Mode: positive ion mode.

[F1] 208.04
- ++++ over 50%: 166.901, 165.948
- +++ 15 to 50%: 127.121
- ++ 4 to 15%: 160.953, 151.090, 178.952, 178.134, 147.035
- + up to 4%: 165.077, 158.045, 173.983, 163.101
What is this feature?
Reads as inorganic or metal-containing ion. This scan alone may not settle the call. Observed at 1330 s.

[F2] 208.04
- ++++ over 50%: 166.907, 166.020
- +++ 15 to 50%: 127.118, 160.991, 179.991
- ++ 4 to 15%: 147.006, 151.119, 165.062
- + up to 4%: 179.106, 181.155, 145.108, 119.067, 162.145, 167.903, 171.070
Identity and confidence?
Reads as inorganic or metal-containing ion. This scan alone may not settle the call. Observed at 1316 s.

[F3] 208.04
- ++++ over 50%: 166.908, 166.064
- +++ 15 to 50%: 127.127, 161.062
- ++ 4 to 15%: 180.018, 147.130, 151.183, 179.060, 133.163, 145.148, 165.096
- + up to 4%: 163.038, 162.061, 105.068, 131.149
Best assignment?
Reads as inorganic or metal-containing ion. This scan alone may not settle the call. Observed at 1317 s.

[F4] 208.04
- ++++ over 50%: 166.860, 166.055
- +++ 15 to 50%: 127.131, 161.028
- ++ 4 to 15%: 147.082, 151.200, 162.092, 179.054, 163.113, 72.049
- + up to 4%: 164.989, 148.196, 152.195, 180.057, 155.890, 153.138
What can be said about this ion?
Reads as inorganic or metal-containing ion. This scan alone may not settle the call. Observed at 1320 s.

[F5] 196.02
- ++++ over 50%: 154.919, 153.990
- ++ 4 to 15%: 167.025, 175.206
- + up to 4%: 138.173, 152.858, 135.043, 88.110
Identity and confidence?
Reads as inorganic or metal-containing ion. This scan alone may not settle the call. Observed at 1318 s.

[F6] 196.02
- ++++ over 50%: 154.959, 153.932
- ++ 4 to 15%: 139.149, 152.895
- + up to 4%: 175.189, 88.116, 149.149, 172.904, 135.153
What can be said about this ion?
Reads as inorganic or metal-containing ion. This scan alone may not settle the call. Observed at 1331 s.

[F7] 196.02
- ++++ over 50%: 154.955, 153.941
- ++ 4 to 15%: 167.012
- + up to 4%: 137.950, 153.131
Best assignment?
Reads as inorganic or metal-containing ion. This scan alone may not settle the call. Observed at 1335 s.

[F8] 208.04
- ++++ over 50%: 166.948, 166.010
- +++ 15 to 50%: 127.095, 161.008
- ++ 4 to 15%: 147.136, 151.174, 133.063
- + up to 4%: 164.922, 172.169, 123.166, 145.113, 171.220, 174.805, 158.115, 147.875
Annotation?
Reads as inorganic or metal-containing ion. This scan alone may not settle the call. Observed at 1329 s.

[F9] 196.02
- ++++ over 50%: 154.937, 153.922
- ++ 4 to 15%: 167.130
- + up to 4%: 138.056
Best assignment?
Reads as inorganic or metal-containing ion. This scan alone may not settle the call. Observed at 1330 s.

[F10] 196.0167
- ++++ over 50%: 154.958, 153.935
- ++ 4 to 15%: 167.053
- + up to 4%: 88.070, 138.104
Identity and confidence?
Reads as inorganic or metal-containing ion. This scan alone may not settle the call. Observed at 1332 s.

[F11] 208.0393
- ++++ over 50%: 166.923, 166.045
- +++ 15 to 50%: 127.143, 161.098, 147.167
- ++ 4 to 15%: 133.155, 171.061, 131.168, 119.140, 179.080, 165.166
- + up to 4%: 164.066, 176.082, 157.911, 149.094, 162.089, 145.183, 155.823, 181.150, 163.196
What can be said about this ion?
Reads as inorganic or metal-containing ion. This scan alone may not settle the call. Observed at 1322 s.

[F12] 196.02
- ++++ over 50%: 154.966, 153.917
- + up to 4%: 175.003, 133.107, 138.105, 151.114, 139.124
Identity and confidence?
Reads as inorganic or metal-containing ion. Observed at 1317 s.

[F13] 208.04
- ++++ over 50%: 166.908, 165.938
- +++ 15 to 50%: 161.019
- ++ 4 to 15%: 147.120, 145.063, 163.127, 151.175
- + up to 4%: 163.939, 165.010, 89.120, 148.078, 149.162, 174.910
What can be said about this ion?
Reads as inorganic or metal-containing ion. This scan alone may not settle the call. Observed at 1336 s.

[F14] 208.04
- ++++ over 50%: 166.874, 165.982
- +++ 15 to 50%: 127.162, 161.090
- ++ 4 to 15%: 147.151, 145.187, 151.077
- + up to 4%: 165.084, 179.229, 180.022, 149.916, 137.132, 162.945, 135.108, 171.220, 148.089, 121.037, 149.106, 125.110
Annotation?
Reads as inorganic or metal-containing ion. This scan alone may not settle the call. Observed at 1319 s.

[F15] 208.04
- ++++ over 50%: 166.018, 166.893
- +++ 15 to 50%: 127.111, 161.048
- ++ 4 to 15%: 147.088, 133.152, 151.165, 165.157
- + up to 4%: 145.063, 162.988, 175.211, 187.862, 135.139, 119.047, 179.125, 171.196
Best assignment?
Reads as inorganic or metal-containing ion. This scan alone may not settle the call. Observed at 1328 s.

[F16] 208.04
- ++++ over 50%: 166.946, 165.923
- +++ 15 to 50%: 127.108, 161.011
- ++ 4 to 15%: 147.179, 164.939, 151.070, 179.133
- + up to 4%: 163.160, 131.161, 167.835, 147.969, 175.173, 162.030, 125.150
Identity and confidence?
Reads as inorganic or metal-containing ion. This scan alone may not settle the call. Observed at 1323 s.

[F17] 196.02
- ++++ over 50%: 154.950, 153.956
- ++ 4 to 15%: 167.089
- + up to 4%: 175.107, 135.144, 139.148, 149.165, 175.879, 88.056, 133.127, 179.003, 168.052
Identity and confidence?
Reads as inorganic or metal-containing ion. Observed at 1320 s.

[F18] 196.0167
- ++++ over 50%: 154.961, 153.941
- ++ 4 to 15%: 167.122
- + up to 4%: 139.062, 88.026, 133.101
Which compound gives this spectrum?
Reads as inorganic or metal-containing ion. This scan alone may not settle the call. Observed at 1321 s.

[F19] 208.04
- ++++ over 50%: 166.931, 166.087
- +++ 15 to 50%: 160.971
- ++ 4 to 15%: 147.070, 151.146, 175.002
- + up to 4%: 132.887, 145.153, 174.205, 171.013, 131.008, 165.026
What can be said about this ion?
Reads as inorganic or metal-containing ion. This scan alone may not settle the call. Observed at 1331 s.

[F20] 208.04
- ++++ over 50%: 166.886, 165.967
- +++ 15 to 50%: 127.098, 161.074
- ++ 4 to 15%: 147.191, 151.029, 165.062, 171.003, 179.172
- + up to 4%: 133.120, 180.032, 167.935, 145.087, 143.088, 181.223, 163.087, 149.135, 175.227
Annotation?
Reads as inorganic or metal-containing ion. This scan alone may not settle the call. Observed at 1318 s.

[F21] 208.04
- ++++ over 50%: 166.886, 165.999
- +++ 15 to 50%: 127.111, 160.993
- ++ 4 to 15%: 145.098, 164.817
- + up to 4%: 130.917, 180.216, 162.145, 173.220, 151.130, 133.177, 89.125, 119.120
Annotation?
Reads as inorganic or metal-containing ion. This scan alone may not settle the call. Observed at 1333 s.

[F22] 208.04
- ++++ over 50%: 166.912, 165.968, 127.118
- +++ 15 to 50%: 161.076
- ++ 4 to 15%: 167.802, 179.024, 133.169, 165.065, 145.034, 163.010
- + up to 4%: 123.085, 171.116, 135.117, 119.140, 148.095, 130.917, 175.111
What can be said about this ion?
Reads as inorganic or metal-containing ion. This scan alone may not settle the call. Observed at 1335 s.

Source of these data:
Organism: Thalassiosira pseudonana
Acquired on: Thermo Scientific LTQ FT Ultra
Method: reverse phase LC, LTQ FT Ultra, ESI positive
Extract: 90:10 water:acetonitrile
Data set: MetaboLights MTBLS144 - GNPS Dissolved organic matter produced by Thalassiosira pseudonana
Tags: Thalassiosira pseudonana
